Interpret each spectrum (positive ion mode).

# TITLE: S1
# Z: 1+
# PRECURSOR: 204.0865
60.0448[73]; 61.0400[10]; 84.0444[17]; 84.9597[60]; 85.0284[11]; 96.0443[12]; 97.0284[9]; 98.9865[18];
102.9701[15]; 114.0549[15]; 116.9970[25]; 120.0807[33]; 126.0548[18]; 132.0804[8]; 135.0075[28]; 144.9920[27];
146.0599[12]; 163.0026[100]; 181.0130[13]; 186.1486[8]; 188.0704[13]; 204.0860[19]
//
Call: Best ion formula, uncertain: C8H14NO5+. Some main peaks are unassigned, so the spectrum may be mixed. tR 74 s.

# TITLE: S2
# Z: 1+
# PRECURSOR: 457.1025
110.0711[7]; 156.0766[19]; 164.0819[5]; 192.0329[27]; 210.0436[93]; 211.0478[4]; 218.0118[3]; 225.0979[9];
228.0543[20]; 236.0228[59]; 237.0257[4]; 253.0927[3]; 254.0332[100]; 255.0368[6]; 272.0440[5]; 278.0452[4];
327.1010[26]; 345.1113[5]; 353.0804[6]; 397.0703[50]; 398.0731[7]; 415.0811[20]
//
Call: Fragments with one fitting formula: 156.0766 C6H10N3O2+, 110.0711 C5H8N3+. Formula: undetermined. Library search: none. tR 77 s.

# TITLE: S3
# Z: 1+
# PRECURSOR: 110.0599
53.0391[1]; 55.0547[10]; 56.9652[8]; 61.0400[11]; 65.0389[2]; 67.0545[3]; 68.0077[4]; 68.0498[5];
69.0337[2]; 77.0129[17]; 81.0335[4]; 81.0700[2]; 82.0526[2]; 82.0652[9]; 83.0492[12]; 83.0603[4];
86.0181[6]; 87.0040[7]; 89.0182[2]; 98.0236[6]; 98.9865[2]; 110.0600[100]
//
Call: The ion is C6H8NO+. tR 79 s.

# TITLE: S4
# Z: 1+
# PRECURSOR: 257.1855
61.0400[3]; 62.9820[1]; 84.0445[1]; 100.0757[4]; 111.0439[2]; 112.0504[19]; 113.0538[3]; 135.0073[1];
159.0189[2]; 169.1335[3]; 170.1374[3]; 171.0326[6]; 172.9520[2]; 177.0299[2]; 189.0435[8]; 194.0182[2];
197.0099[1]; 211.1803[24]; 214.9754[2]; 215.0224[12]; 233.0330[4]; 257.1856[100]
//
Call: The ion is C13H25N2O3+. A better scan would help confirm this. tR 74 s.

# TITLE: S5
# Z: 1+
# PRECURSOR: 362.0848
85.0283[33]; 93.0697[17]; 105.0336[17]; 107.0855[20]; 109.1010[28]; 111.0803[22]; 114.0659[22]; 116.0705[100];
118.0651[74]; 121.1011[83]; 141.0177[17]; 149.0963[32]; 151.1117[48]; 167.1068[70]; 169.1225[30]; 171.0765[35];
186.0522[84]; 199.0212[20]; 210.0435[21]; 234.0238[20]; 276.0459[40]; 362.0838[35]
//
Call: Ion C15H17NNaO8+, likely [M+Na]+ of C15H17NO8; structure open. A better scan would help confirm this. Confidence 0.71. tR 76 s.
Peaks:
- 85.0283 = C4H5O2+
- 93.0697 = C7H9+
- 105.0336 = C7H5O+
- 107.0855 = C8H11+
- 109.1010 = C8H13+
- 111.0803 = C7H11O+
- 116.0705 = C5H10NO2+
- 118.0651 = C8H8N+
- 121.1011 = C9H13+
- 141.0177 = C6H5O4+
- 149.0963 = C10H13O+
- 151.1117 = C10H15O+
- 167.1068 = C10H15O2+ (loss of C5H2NNaO6)
- 186.0522 = C9H9NNaO2+ (loss of C6H8O6)
- 199.0212 = C6H8NaO6+ (loss of C9H9NO2)
- 234.0238 = C7H8NO8+ (loss of C8H9Na)
- 362.0838 = C15H17NNaO8+ precursor

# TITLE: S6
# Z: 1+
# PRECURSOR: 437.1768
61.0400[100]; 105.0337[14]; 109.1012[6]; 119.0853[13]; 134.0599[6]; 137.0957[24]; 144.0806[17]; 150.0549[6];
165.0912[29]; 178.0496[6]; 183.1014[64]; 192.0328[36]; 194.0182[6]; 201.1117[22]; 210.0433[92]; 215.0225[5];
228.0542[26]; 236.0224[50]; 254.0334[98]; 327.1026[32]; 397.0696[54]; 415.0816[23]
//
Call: Fragments with one fitting formula: 165.0912 C10H13O2+, 144.0806 C10H10N+, 137.0957 C9H13O+, 119.0853 C9H11+, 109.1012 C8H13+. Formula: undetermined. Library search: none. tR 78 s.

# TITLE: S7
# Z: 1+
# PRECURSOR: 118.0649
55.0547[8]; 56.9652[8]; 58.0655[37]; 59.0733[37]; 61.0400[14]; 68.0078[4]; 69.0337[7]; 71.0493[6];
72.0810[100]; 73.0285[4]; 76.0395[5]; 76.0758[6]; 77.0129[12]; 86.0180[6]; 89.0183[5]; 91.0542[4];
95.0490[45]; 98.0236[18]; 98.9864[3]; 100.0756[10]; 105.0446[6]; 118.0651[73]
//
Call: Best ion formula, uncertain: C8H8N+. tR 76 s.

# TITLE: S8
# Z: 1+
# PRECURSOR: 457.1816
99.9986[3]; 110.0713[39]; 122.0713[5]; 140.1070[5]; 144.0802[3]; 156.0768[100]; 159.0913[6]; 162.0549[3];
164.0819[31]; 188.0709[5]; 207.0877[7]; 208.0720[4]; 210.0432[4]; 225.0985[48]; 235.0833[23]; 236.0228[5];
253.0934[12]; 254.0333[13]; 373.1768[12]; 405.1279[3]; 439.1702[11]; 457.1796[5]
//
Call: [M+H]+ of C21H24N6O6; a weak lead is NC(CC(=O)O)C(=O)NC(Cc1cnc[nH]1)C(=O)NC(Cc1c[nH]c2ccccc12)C(=O)O or something close to it. Confidence 0.52. tR 74 s.
Peaks:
- 110.0713 = C5H8N3+
- 122.0713 = C6H8N3+
- 140.1070 = C8H14NO+
- 156.0768 = C6H10N3O2+
- 159.0913 = C10H11N2+
- 164.0819 = C8H10N3O+
- 188.0709 = C11H10NO2+
- 207.0877 = C9H11N4O2+
- 208.0720 = C9H10N3O3+
- 225.0985 = C9H13N4O3+
- 235.0833 = C10H11N4O3+
- 253.0934 = C10H13N4O4+
- 457.1796 = C21H25N6O6+ precursor
Possible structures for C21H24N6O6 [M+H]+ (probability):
- NC(CC(=O)O)C(=O)NC(Cc1cnc[nH]1)C(=O)NC(Cc1c[nH]c2ccccc12)C(=O)O: 0.36
- NC(Cc1c[nH]c2ccccc12)C(=O)NC(CC(=O)O)C(=O)NC(Cc1cnc[nH]1)C(=O)O: 0.03
- none of these: 0.61

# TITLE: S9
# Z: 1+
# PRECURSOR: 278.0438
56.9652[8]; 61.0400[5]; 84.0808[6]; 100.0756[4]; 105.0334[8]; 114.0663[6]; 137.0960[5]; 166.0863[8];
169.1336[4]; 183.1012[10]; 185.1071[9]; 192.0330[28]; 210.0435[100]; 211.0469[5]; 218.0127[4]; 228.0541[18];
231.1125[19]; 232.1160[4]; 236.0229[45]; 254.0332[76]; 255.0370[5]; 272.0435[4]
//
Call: Fragments with one fitting formula: 166.0863 C9H12NO2+, 114.0663 C4H8N3O+, 84.0808 C5H10N+. Formula: undetermined. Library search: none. tR 78 s.

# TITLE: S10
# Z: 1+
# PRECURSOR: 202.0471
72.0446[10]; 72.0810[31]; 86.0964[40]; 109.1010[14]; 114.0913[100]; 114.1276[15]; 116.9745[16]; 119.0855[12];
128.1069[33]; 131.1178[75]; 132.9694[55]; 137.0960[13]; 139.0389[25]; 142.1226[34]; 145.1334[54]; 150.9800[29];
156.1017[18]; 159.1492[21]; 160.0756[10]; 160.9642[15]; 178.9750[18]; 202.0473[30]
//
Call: Best ion formula, uncertain: C9H9NNaO3+. Another ion of the same compound would help confirm this. Some main peaks are unassigned, so the spectrum may be mixed. tR 76 s.

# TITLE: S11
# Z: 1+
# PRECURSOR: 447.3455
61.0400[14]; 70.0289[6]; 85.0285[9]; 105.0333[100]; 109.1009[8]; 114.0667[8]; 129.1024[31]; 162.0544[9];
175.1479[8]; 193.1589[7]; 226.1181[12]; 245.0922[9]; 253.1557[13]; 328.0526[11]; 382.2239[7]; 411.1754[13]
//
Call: Fragments with one fitting formula: 129.1024 C6H13N2O+, 109.1009 C8H13+, 85.0285 C4H5O2+, 70.0289 C3H4NO+. Formula: undetermined. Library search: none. tR 79 s.

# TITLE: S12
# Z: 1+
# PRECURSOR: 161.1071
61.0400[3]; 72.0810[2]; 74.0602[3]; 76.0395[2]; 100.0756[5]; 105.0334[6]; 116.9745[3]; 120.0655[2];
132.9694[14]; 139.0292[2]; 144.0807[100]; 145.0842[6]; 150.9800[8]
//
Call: Best ion formula, uncertain: C10H13N2+. Another ion of the same compound would help confirm this. Confidence 0.68. tR 73 s.
Peaks:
- 144.0807 = C10H10N+ (loss of NH3)

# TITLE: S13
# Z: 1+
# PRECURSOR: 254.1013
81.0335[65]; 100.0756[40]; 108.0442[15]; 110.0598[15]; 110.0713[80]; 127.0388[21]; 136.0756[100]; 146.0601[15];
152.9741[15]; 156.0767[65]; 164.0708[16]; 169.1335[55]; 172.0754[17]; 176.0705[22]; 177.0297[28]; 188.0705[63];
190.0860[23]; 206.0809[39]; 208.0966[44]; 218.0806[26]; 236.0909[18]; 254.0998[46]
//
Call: Best ion formula, uncertain: C12H16NO5+. A better scan would help confirm this. Confidence 0.69. tR 76 s.
Peaks:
- 81.0335 = C5H5O+ (loss of C7H11NO4)
- 100.0756 = C5H10NO+ (loss of C7H6O4)
- 108.0442 = C6H6NO+ (loss of C6H10O4)
- 110.0598 = C6H8NO+ (loss of C6H8O4)
- 127.0388 = C6H7O3+ (loss of C6H9NO2)
- 136.0756 = C8H10NO+ (loss of C4H6O4)
- 146.0601 = C9H8NO+ (loss of C3H8O4)
- 164.0708 = C9H10NO2+ (loss of C3H6O3)
- 172.0754 = C11H10NO+ (loss of CH6O4)
- 176.0705 = C10H10NO2+ (loss of C2H6O3)
- 188.0705 = C11H10NO2+ (loss of CH6O3)
- 190.0860 = C11H12NO2+ (loss of CH2O2 + H2O)
- 206.0809 = C11H12NO3+ (loss of CH4O2)
- 208.0966 = C11H14NO3+ (loss of CH2O2)
- 218.0806 = C12H12NO3+ (loss of 2 H2O)
- 236.0909 = C12H14NO4+ (loss of H2O)
- 254.0998 = C12H16NO5+ precursor
Possible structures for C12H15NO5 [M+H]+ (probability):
- N-Lactoyl-tyrosine (N-Lac-Tyr), CC(O)C(=O)NC(Cc1ccc(O)cc1)C(=O)O: 0.14
- none of these: 0.86

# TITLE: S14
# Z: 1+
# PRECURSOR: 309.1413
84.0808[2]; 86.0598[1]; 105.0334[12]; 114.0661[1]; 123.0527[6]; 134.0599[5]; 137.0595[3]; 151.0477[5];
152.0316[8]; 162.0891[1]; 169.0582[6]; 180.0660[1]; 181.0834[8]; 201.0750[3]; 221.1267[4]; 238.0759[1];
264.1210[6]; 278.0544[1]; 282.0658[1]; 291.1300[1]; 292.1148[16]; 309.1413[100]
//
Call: Ion C13H22N2NaO5+, likely [M+Na]+ of C13H22N2O5; structure open. Likely class: Carboxylic acids and derivatives. Confidence 0.77. tR 78 s.
Peaks:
- 84.0808 = C5H10N+
- 86.0598 = C4H8NO+
- 105.0334 = C7H5O+
- 123.0527 = C4H8N2NaO+ (loss of C9H14O4)
- 134.0599 = C8H8NO+ (loss of C5H14NNaO4)
- 137.0595 = C8H9O2+ (loss of C5H13N2NaO3)
- 151.0477 = C5H8N2NaO2+ (loss of C8H14O3)
- 152.0316 = C5H7NNaO3+ (loss of C8H15NO2)
- 162.0891 = C8H13NNaO+ (loss of C5H9NO4)
- 169.0582 = C5H10N2NaO3+ (loss of C8H12O2)
- 180.0660 = C9H10NO3+ (loss of C4H12NNaO2)
- 181.0834 = C8H14NaO3+ (loss of C5H8N2O2)
- 201.0750 = C9H13O5+ (loss of C4H9N2Na)
- 221.1267 = C10H18N2NaO2+ (loss of C3H4O3)
- 264.1210 = C12H19NNaO4+ (loss of CH3NO)
- 292.1148 = C13H19NNaO5+ (loss of NH3)
- 309.1413 = C13H22N2NaO5+ precursor

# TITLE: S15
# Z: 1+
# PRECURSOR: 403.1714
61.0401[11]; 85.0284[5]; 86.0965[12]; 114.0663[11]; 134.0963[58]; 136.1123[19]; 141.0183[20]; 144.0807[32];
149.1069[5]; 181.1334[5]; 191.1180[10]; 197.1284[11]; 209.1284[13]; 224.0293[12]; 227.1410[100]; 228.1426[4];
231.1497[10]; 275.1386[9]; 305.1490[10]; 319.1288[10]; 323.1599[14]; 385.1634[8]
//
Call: Fragments with one fitting formula: 149.1069 C9H13N2+, 144.0807 C10H10N+, 141.0183 C6H5O4+, 136.1123 C9H14N+, 134.0963 C9H12N+, 114.0663 C4H8N3O+, 86.0965 C5H12N+. Candidate ion formulas, none certain: C18H23N6O5+, score 0.15. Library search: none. tR 74 s.

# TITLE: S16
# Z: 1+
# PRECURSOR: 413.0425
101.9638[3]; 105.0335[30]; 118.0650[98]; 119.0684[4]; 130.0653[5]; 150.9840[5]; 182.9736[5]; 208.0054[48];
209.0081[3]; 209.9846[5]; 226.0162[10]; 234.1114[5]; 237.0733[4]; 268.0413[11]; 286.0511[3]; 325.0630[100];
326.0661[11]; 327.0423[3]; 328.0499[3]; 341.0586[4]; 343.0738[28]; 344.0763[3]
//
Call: Probably not a sample metabolite as such: iron adduct ion, FeC18H17N2O6+. Confidence 0.65. tR 80 s.

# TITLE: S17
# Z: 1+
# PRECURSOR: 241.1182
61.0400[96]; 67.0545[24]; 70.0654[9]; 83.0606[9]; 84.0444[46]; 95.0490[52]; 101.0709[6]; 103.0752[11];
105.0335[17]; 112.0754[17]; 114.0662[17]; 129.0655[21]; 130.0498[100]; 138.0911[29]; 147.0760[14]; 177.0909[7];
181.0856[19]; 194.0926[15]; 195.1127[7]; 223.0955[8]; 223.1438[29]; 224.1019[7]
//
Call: Tentatively CC=CC=CC(=O)NC(CCC(N)=O)C(=O)O (C11H16N2O4, [M+H]+). Likely class: Carboxylic acids and derivatives. Confidence 0.66. tR 72 s.
Peaks:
- 67.0545 = C5H7+ (loss of C6H10N2O4)
- 70.0654 = C4H8N+ (loss of C7H9NO4)
- 83.0606 = C4H7N2+ (loss of C7H10O4)
- 84.0444 = C4H6NO+ (loss of C7H11NO3)
- 95.0490 = C6H7O+ (loss of C5H10N2O3)
- 101.0709 = C4H9N2O+ (loss of C7H8O3)
- 103.0752 = C5H11O2+ (loss of C6H6N2O2)
- 105.0335 = C7H5O+ (loss of C4H12N2O3)
- 112.0754 = C6H10NO+ (loss of C5H7NO3)
- 129.0655 = C5H9N2O2+ (loss of C6H8O2)
- 130.0498 = C5H8NO3+ (loss of C6H9NO)
- 138.0911 = C8H12NO+ (loss of C3H5NO3)
- 147.0760 = C5H11N2O3+ (loss of C6H6O)
- 181.0856 = C10H13O3+ (loss of CH4N2O)
- 195.1127 = C10H15N2O2+ (loss of CH2O2)
Possible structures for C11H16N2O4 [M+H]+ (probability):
- CC=CC=CC(=O)NC(CCC(N)=O)C(=O)O: 0.66
- none of these: 0.34

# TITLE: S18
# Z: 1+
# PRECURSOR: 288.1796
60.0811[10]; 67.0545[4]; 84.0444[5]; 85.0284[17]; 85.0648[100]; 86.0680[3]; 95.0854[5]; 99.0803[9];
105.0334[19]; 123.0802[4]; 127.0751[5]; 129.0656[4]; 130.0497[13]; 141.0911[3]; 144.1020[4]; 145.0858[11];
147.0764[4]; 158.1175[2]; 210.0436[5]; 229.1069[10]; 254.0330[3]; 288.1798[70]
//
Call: Ion C14H26NO5+, likely [M+H]+ of C14H25NO5; structure open. Confidence 0.88. tR 78 s.
Peaks:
- 60.0811 = C3H10N+
- 84.0444 = C4H6NO+
- 85.0284 = C4H5O2+
- 85.0648 = C5H9O+
- 95.0854 = C7H11+ (loss of C7H15NO5)
- 99.0803 = C6H11O+ (loss of C8H15NO4)
- 105.0334 = C7H5O+ (loss of C7H21NO4)
- 127.0751 = C7H11O2+ (loss of C7H15NO3)
- 130.0497 = C5H8NO3+ (loss of C9H18O2)
- 145.0858 = C7H13O3+ (loss of C7H13NO2)
- 229.1069 = C11H17O5+ (loss of C3H9N)
- 288.1798 = C14H26NO5+ precursor
Possible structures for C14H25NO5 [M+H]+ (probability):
- C[N+](C)(C)CC(CC(=O)[O-])OC(=O)CC1CCCCO1 (in silico): 0.09
- none of these: 0.91

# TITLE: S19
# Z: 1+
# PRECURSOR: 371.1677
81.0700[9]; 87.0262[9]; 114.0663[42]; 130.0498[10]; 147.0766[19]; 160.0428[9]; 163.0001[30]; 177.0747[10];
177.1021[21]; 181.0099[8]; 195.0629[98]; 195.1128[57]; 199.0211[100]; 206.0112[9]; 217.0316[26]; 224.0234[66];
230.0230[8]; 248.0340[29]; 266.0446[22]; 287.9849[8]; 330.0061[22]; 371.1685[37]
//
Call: Best ion formula, uncertain: C16H28NaO8+. tR 73 s.

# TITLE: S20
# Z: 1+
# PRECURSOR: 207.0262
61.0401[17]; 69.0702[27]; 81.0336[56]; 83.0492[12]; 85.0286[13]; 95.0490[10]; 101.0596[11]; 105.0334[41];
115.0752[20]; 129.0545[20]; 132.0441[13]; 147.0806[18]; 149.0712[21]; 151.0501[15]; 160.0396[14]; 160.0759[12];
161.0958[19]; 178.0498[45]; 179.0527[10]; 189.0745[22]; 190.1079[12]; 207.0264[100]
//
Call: Fragments with one fitting formula: 95.0490 C6H7O+, 85.0286 C4H5O2+, 83.0492 C5H7O+, 81.0336 C5H5O+. Formula: undetermined. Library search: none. tR 76 s.

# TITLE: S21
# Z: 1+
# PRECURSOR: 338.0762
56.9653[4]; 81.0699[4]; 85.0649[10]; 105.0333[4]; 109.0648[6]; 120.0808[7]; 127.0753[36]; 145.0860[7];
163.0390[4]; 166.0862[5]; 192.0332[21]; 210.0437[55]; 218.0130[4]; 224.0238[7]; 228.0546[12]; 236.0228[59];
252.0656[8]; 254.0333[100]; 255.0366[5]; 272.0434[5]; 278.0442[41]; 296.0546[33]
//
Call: Fragments with one fitting formula: 145.0860 C7H13O3+, 127.0753 C7H11O2+, 120.0808 C8H10N+, 109.0648 C7H9O+, 85.0649 C5H9O+. Formula: undetermined. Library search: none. tR 75 s.

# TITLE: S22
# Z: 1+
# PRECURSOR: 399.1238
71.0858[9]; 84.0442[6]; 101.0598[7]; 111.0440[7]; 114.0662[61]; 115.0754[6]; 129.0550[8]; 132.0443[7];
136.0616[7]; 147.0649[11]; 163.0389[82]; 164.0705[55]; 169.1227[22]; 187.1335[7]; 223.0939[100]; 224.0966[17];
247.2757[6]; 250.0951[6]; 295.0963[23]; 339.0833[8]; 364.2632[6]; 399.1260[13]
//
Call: Fragments with one fitting formula: 169.1227 C10H17O2+, 136.0616 C5H6N5+, 129.0550 C6H9O3+, 115.0754 C6H11O2+, 114.0662 C4H8N3O+, 111.0440 C6H7O2+, 101.0598 C5H9O2+, 84.0442 C4H6NO+, 71.0858 C5H11+. Formula: undetermined. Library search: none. tR 73 s.

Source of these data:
Sample origin: Homo sapiens
Acquired on: Q Exactive
Study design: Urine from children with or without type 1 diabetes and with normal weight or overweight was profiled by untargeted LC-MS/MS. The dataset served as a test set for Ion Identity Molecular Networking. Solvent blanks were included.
Material: urine
Clinical group: type 1 diabetes, overweight
Method: C18 RP-UHPLC, positive mode, Q Exactive
Title: IIN - Seed Urine Data
Repository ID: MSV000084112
